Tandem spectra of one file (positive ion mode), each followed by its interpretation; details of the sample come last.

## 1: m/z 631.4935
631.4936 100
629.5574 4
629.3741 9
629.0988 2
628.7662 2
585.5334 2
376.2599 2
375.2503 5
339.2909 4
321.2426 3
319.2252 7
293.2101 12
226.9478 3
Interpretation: C37H68NaO6+; most likely C37H68O6 as [M+Na]+. No structure assigned. Retention 11.0 min.
Peak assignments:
- 631.4936 = precursor
- 375.2503 = C21H36NaO4+
- 339.2909 = C21H39O3+
- 321.2426 = C20H33O3+

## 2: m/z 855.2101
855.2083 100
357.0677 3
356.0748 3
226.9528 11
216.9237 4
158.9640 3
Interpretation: Likely siloxane background ion. This scan alone may not settle the call. Retention 10.9 min.

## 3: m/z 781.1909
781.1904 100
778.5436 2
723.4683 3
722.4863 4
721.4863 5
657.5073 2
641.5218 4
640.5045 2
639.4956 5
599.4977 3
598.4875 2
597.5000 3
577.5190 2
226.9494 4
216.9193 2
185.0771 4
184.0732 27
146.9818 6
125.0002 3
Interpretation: Likely siloxane background ion. This scan alone may not settle the call. Retention 10.5 min.

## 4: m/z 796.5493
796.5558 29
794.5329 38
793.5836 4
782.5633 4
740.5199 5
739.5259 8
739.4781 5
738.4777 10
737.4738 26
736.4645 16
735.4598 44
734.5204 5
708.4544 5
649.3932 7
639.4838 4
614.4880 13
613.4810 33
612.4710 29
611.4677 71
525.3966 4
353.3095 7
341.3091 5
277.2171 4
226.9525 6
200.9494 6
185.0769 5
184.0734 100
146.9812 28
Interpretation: Tentative composition C42H80NNaO9P+. Retention 10.2 min.
Peak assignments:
- 737.4738 = C39H71NaO9P+ (loss of C3H9N)
- 708.4544 = C37H68NNaO8P+ (loss of C5H12O)
- 146.9812 = C2H5NaO4P+

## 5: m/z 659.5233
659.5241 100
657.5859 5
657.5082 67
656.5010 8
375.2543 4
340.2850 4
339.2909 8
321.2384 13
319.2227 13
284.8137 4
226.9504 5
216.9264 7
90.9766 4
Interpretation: Composition C39H72NaO6+; not identified further. Retention 11.0 min.

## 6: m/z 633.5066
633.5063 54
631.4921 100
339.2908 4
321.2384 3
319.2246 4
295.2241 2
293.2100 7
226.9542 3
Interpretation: Tentative composition C37H70NaO6+. Retention 11.0 min.

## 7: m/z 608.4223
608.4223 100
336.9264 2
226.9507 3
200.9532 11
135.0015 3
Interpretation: Tentative composition C36H60NNaO3P+. This ion alone may not settle the call. Retention 11.2 min.

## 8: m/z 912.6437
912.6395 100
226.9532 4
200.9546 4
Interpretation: Lipid Hex2Cer 36:1;O2 (C48H91NO13, [M+Na]+); chains and positions are not fixed. This ion alone may not settle the call. Retention 10.6 min.

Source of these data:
Source given for the study: food metagenome
MS platform: maXis
Sample: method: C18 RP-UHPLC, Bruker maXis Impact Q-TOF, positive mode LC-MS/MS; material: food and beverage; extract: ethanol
Title: Global Foodomics dataset 3500
Tags: food
